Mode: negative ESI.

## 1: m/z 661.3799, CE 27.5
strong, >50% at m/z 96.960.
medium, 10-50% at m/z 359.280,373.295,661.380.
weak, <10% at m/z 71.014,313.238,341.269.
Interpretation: Formula candidates: C37H57O8S- (96% of fragment height).

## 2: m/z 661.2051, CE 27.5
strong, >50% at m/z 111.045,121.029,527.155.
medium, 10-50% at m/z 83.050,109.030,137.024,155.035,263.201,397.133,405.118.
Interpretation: Small ions: 111.045 C6H7O2-, 109.030 C6H5O2-. Formula candidates: C34H33N2O12- (96% of fragment height).

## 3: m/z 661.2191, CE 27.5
strong, >50% at m/z 319.103 [C13H19O9-].
medium, 10-50% at m/z 59.014 [C2H3O2-],71.014 [C3H3O2-],89.024 [C3H5O3-],101.024 [C4H5O3-].
weak, <10% at m/z 113.024 [C5H5O3-],119.035 [C4H7O4-],320.107.
Interpretation: Ion formula probably C25H41O20-. Confidence 0.51.

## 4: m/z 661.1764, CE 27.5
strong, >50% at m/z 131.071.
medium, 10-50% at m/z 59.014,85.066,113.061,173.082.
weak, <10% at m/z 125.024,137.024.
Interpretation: Formula candidates: C31H33O16- (90% of fragment height). The first would be C31H34O16 as [M-H]-. Under C31H33O16-: assigned ions: 173.082 C8H13O4-, 137.024 C7H5O3-, 131.071 C6H11O3-, 125.024 C6H5O3-, 113.061 C6H9O2-, 85.066 C5H9O-, 59.014 C2H3O2-.

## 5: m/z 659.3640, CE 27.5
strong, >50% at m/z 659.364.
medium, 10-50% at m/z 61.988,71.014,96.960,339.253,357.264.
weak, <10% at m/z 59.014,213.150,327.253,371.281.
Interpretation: Small ions: 71.014 C3H3O2-, 59.014 C2H3O2-.

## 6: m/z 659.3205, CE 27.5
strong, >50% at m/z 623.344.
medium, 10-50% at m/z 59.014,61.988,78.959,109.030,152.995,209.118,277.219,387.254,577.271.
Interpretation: Losses from the precursor: HCl to 623.344. Small ions: 109.030 C6H5O2-, 59.014 C2H3O2-.

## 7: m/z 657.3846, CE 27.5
strong, >50% at m/z 657.385 [precursor].
medium, 10-50% at m/z 61.988,96.960,136.053 [C8H8O2-•],165.092 [C10H13O2-],449.326 [C27H45O5-],495.331.
weak, <10% at m/z 149.061 [C9H9O2-],150.069 [C9H10O2-•],209.118 [C12H17O3-].
Interpretation: Ion formula probably C34H57O12-. Confidence 0.81.

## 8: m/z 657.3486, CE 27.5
strong, >50% at m/z 209.118 [C12H17O3-],211.134 [C12H19O3-].
medium, 10-50% at m/z 227.129 [C12H19O4-].
weak, <10% at m/z 183.139 [C11H19O2-],210.122,212.137,253.092 [C9H17O8-],447.223 [C21H35O10-].
Interpretation: Ion C33H53O13-, likely [M-H]- of C33H54O13; structure open. Confidence 0.73.

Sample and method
Organism listed for the study: Salix chienii
MS platform: Q Exactive
Project: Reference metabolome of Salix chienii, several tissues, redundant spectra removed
